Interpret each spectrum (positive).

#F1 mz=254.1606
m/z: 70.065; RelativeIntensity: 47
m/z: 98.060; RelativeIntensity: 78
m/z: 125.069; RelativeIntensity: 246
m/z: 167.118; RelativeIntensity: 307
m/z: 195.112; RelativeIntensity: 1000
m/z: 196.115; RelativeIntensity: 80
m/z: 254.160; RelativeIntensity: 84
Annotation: [M+H]+ of C11H19N5O2; a weak lead is Verpacamide A, NC(N)=NCCCC1NC(=O)C2CCCN2C1=O or something close to it. Confidence 0.68. It comes off at 25 s.
Annotated peaks: 70.065: C4H8N+; 98.060: C5H8NO+; 125.069: C6H9N2O+; 167.118: C9H15N2O+ (loss of C2H5N3O); 195.112: C10H15N2O2+ (loss of CH5N3); 254.160: C11H20N5O2+ (precursor)
Candidates for C11H19N5O2 [M+H]+, with the chance of each: Verpacamide A, NC(N)=NCCCC1NC(=O)C2CCCN2C1=O: 0.68; something else: 0.32

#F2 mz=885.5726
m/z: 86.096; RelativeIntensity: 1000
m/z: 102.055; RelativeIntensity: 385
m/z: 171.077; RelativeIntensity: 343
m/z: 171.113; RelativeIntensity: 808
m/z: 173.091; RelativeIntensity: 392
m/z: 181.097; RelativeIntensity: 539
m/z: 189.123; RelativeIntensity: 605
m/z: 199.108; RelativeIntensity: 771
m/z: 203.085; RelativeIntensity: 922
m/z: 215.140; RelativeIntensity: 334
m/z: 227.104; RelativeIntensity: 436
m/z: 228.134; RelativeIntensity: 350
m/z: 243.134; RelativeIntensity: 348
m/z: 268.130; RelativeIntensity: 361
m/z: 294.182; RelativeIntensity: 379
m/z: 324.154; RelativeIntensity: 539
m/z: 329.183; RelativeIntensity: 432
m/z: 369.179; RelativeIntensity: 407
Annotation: Fragments with one fitting formula: 102.055 C4H8NO2+, 86.096 C5H12N+. Possible markers: 86.096 (leucine or isoleucine immonium). Formula: undetermined. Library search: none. It comes off at 291 s.

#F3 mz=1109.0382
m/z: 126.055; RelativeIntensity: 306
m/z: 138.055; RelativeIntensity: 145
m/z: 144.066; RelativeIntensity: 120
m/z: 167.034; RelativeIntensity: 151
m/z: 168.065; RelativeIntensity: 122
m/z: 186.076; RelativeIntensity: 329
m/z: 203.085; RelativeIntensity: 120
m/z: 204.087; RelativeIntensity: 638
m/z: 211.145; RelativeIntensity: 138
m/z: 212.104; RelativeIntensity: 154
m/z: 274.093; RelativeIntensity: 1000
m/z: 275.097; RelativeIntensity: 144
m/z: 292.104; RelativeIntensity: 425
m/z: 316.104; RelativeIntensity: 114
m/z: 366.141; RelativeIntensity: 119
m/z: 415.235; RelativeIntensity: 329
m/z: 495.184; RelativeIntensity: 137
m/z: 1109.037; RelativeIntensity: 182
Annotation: Fragments with one fitting formula: 168.065 C8H10NO3+, 144.066 C6H10NO3+, 138.055 C7H8NO2+, 126.055 C6H8NO2+. Formula: undetermined. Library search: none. It comes off at 266 s.

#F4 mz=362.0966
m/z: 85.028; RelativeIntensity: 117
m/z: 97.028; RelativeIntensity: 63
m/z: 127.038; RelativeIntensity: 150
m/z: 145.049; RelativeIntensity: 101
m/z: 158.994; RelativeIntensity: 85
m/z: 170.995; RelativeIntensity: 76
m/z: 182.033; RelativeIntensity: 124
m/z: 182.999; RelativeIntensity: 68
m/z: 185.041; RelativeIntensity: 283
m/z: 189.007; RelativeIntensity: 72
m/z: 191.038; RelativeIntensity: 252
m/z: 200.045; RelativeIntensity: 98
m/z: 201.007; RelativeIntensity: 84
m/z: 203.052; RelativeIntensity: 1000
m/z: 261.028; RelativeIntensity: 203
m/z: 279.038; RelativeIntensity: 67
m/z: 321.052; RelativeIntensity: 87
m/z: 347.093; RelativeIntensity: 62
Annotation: Mass differences fit C6H12O6 to 182.033. Fragments with one fitting formula: 97.028 C5H5O2+, 85.028 C4H5O2+. Formula: undetermined. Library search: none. It comes off at 22 s.

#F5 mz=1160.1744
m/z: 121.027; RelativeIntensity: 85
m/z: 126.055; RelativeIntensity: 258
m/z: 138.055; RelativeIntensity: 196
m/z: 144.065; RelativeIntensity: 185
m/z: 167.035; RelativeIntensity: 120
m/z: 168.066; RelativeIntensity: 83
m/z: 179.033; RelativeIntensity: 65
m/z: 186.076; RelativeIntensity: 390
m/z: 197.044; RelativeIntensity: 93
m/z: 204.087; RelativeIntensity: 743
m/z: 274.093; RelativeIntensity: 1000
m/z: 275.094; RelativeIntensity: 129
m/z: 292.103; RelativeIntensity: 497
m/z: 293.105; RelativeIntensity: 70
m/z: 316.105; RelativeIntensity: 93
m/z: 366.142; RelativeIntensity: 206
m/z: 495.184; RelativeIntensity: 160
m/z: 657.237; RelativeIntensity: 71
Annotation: Fragments with one fitting formula: 144.065 C6H10NO3+, 138.055 C7H8NO2+, 126.055 C6H8NO2+. Formula: undetermined. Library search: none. It comes off at 258 s.

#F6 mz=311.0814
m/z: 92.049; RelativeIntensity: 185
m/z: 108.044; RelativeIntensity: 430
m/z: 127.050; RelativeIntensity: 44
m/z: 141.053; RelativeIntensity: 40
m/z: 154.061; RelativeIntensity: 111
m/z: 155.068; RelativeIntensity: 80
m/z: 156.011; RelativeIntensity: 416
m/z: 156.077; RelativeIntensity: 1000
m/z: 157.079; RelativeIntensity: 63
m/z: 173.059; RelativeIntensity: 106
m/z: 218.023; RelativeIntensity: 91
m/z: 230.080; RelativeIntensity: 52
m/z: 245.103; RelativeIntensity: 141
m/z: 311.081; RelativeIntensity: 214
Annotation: [M+H]+ of C12H14N4O4S, probably Sulfadimethoxine, COc1cc(NS(=O)(=O)c2ccc(N)cc2)nc(OC)n1. Class: Benzene and substituted derivatives. Confidence 0.79. It comes off at 259 s.
Annotated peaks: 92.049: C6H6N+ (*c1ccc(N)cc1); 108.044: C6H6NO+; 127.050: C5H7N2O2+; 154.061: C6H8N3O2+ (*Nc1cc(OC)nc(OC)n1); 156.011: C6H6NO2S+ (*S(=O)(=O)c1ccc(N)cc1); 156.077: C6H10N3O2+ (*Nc1cc(OC)nc(OC)n1); 218.023: C6H8N3O4S+ (*S(=O)(=O)Nc1cc(OC)nc(OC)n1); 245.103: C12H13N4O2+ (loss of H2O2S); 311.081: C12H15N4O4S+ (precursor)
Candidates for C12H14N4O4S [M+H]+, with the chance of each: Sulfadimethoxine, COc1cc(NS(=O)(=O)c2ccc(N)cc2)nc(OC)n1: 0.79; sulphamoprine, COc1cc(OC)nc(NS(=O)(=O)c2ccc(N)cc2)n1: 0.09; Sulfadoxine, COc1ncnc(NS(=O)(=O)c2ccc(N)cc2)c1OC: 0.05; something else: 0.07

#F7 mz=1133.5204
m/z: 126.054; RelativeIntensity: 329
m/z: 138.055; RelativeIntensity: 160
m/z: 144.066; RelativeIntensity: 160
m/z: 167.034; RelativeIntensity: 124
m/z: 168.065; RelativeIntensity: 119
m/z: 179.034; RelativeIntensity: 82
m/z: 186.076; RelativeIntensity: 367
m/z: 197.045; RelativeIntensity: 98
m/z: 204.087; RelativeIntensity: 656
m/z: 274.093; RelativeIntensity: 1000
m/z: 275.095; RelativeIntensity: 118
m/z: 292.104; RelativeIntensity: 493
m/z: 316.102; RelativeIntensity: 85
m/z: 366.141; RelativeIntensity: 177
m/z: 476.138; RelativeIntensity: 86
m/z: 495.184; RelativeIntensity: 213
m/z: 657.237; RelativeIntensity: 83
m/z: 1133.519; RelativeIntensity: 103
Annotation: Fragments with one fitting formula: 168.065 C8H10NO3+, 144.066 C6H10NO3+, 138.055 C7H8NO2+, 126.054 C6H8NO2+. Formula: undetermined. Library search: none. It comes off at 256 s.

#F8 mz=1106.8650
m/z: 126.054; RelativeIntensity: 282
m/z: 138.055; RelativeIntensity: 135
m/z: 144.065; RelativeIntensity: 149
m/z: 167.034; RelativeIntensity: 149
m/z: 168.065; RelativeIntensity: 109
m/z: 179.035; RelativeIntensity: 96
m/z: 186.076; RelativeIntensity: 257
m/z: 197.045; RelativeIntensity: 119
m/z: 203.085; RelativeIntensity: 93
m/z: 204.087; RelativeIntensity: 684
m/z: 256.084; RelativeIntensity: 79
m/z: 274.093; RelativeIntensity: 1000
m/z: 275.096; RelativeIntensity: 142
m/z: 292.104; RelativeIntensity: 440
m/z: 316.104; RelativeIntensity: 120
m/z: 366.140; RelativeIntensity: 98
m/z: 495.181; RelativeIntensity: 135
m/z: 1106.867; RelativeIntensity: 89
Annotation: Fragments with one fitting formula: 144.065 C6H10NO3+, 138.055 C7H8NO2+. Formula: undetermined. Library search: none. It comes off at 263 s.

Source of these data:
Source given for the study: food metagenome
MS platform: maXis
Method: C18 RP-UHPLC maXis positive
Extract: methanol
Material: ready-to-use supplementary food
Dataset: Peanut powders and RUSF
